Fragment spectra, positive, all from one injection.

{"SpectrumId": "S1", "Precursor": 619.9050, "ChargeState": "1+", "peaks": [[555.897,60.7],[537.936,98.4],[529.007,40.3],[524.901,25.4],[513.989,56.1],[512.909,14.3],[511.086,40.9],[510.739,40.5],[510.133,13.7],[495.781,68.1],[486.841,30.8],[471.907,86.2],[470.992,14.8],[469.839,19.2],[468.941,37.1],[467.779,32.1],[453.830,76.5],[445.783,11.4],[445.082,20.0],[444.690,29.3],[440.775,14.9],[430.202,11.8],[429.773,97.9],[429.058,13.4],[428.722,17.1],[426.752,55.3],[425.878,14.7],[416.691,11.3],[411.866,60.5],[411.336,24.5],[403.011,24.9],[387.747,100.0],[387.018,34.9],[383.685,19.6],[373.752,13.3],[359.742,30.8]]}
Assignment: Reads as inorganic or metal-containing ion. RT = 2587 s

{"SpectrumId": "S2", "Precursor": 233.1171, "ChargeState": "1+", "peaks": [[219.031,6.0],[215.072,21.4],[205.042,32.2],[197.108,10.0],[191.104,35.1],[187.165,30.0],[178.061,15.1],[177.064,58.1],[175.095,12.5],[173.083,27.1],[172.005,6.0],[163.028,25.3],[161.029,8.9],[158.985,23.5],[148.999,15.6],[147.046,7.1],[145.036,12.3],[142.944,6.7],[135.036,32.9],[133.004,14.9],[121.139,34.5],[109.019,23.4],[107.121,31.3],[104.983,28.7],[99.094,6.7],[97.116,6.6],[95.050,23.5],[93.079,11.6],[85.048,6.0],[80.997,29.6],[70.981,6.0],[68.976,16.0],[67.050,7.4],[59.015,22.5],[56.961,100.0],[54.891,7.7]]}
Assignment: Tentative composition C14H17O3+. Much of the strong signal is not assigned to this ion. RT = 2587 s

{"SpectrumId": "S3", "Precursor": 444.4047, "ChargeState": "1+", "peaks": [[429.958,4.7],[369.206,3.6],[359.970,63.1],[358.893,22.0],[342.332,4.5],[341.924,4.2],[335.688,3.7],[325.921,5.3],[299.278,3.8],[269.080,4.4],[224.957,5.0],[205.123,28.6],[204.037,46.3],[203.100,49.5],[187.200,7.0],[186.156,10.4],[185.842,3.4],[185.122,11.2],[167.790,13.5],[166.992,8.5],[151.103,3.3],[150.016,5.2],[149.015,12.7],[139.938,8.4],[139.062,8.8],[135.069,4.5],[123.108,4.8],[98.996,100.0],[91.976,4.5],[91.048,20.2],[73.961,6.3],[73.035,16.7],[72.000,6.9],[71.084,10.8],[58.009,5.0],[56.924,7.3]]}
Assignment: Tentative composition C26H54NO4+. Much of the strong signal is not assigned to this ion. RT = 2587 s

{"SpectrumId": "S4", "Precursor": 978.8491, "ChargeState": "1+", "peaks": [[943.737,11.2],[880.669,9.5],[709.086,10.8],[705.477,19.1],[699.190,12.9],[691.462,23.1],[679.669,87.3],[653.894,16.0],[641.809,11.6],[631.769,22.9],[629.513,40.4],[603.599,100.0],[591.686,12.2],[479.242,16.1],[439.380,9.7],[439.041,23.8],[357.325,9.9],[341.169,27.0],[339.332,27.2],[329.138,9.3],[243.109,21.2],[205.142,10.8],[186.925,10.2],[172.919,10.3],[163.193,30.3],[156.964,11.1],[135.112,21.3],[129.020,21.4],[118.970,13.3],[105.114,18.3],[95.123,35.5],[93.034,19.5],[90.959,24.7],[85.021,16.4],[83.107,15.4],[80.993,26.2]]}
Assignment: Tentative composition C63H112NO6+. RT = 2587 s

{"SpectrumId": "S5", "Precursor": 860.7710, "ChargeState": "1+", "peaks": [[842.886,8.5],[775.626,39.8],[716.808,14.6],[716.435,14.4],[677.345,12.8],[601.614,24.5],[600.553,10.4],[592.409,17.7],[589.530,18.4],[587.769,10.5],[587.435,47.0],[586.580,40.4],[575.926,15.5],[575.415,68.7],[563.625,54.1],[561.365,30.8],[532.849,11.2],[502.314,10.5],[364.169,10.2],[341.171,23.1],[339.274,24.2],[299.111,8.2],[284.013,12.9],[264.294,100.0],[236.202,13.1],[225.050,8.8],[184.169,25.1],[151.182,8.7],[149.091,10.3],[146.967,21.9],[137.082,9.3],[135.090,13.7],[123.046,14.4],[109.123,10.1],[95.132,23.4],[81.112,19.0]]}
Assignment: Tentative composition C54H102NO6+. Much of the strong signal is not assigned to this ion. RT = 2587 s

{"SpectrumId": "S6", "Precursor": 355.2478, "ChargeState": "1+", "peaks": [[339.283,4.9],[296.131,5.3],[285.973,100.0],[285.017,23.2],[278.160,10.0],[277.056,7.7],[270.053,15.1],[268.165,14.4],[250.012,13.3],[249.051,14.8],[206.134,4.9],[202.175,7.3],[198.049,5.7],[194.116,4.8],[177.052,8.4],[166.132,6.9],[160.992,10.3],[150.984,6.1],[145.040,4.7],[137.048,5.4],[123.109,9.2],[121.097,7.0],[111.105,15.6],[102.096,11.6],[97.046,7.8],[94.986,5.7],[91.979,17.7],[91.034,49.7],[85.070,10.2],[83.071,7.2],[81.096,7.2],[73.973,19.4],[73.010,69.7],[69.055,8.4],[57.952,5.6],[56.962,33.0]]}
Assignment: Tentative composition C20H35O5+. Another ion of the same compound would help confirm this. Much of the strong signal is not assigned to this ion. RT = 2587 s

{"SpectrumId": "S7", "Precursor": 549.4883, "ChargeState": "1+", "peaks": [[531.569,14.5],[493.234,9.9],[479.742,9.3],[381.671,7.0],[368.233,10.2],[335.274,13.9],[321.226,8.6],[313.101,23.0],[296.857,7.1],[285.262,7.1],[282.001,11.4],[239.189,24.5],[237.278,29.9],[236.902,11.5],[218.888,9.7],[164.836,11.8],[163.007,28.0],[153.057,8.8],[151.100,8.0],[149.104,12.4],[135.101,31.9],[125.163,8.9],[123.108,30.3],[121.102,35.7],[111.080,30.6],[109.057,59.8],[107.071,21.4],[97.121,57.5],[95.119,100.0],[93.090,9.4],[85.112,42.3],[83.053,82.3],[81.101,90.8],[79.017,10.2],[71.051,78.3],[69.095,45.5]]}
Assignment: No annotation. RT = 2587 s

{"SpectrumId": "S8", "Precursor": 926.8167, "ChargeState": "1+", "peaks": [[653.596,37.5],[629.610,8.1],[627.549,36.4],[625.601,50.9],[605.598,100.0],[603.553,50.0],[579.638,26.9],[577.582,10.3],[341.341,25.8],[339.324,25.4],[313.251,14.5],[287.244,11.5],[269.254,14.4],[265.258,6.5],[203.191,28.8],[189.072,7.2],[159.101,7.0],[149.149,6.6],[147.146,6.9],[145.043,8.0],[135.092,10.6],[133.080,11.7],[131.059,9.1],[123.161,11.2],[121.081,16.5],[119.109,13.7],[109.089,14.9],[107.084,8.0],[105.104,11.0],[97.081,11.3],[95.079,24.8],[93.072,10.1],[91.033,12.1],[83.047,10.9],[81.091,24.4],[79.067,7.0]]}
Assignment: Tentative composition C59H108NO6+. RT = 2588 s

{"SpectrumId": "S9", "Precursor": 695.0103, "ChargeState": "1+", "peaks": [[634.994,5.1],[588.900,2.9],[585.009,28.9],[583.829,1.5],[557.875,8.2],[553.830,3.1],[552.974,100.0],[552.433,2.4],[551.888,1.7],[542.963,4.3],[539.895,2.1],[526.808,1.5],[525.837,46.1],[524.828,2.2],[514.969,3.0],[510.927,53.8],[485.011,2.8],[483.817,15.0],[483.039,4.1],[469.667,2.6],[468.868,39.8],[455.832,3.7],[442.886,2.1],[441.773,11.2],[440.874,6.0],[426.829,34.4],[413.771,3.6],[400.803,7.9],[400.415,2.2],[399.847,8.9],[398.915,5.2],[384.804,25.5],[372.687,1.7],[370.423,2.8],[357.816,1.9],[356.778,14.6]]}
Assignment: Reads as inorganic or metal-containing ion. RT = 2588 s

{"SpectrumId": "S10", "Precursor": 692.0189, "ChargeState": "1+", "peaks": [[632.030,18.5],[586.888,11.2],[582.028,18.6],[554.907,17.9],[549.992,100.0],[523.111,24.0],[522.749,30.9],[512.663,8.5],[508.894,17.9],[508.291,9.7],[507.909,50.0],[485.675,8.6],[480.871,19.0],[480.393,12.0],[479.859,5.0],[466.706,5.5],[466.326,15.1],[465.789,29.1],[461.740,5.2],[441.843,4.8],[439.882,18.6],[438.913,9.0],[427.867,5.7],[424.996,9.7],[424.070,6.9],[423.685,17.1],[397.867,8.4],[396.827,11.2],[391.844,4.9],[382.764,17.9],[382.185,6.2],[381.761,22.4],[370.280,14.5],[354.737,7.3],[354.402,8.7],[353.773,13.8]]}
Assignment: Reads as inorganic or metal-containing ion. RT = 2588 s

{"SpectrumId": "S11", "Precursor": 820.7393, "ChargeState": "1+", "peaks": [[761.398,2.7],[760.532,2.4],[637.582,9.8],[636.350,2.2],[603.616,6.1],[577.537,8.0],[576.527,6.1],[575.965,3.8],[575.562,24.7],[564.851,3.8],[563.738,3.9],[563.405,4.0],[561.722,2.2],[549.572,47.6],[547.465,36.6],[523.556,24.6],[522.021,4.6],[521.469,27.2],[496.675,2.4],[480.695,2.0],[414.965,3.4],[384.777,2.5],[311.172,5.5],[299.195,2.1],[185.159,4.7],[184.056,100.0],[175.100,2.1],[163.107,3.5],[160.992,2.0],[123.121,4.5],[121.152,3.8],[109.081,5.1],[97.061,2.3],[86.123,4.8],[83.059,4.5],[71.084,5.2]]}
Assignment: Tentative composition C51H98NO6+. RT = 2588 s

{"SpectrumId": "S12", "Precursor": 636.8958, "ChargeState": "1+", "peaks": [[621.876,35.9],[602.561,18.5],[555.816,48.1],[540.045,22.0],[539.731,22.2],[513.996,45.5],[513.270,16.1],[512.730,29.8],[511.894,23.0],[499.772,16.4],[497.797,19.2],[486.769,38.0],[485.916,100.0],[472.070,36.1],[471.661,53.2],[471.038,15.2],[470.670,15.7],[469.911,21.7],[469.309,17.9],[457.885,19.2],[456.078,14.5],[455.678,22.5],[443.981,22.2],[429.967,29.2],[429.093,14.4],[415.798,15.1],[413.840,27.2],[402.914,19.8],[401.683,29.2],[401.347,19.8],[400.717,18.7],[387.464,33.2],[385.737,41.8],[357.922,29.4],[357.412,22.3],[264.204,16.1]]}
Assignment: Reads as inorganic or metal-containing ion. RT = 2588 s

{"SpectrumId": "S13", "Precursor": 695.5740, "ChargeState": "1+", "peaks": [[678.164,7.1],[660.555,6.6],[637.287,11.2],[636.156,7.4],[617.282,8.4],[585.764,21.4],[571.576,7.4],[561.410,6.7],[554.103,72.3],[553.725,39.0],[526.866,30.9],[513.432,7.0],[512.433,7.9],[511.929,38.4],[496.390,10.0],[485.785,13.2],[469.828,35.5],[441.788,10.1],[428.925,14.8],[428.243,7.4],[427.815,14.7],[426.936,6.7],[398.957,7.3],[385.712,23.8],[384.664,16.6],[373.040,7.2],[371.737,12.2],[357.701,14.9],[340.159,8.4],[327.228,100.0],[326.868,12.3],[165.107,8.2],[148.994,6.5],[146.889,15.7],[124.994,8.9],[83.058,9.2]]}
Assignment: Tentative composition C47H76NaO2+. Another ion of the same compound would help confirm this. RT = 2588 s

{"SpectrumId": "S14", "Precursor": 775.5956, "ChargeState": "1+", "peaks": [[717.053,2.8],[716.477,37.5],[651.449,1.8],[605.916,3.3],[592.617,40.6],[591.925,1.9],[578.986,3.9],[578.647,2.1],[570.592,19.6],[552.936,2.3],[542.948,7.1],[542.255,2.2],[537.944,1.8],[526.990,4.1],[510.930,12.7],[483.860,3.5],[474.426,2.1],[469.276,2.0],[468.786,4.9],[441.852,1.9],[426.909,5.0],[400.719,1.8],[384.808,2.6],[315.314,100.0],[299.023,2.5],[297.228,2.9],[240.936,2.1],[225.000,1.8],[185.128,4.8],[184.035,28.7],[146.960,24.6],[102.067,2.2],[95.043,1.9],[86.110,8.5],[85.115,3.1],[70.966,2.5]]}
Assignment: Tentative composition C42H84N2O8P+. RT = 2588 s

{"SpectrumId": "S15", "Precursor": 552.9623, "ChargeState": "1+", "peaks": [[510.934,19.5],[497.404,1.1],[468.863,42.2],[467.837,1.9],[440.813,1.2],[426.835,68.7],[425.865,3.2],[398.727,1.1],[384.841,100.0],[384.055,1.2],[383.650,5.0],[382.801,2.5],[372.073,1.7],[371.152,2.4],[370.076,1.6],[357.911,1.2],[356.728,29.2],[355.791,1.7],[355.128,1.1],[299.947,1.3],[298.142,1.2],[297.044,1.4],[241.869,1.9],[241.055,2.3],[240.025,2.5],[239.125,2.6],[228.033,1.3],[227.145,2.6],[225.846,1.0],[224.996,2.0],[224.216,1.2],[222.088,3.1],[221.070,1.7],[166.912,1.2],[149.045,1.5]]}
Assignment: Reads as inorganic or metal-containing ion. RT = 2588 s

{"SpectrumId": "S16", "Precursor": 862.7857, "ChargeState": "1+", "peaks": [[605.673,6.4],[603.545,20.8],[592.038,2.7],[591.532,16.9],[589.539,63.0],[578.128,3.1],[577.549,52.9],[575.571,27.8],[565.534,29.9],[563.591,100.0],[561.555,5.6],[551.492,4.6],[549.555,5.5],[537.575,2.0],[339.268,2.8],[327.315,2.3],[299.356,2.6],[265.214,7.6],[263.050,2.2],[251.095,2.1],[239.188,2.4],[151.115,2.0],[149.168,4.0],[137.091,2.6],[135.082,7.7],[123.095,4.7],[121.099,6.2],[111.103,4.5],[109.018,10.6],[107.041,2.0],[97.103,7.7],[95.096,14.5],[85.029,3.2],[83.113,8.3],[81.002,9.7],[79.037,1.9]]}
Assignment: Tentative composition C54H104NO6+. Much of the strong signal is not assigned to this ion. RT = 2589 s

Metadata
Source: Homo sapiens
Mass spectrometer: Orbitrap Eclipse
Preparation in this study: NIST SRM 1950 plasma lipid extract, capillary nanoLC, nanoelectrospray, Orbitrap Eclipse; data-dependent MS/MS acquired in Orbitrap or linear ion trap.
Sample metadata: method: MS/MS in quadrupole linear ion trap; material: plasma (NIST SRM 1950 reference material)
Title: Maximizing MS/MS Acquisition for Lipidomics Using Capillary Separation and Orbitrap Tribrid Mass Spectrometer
Keywords: lipidomics, nanoLC, tribrid instrument
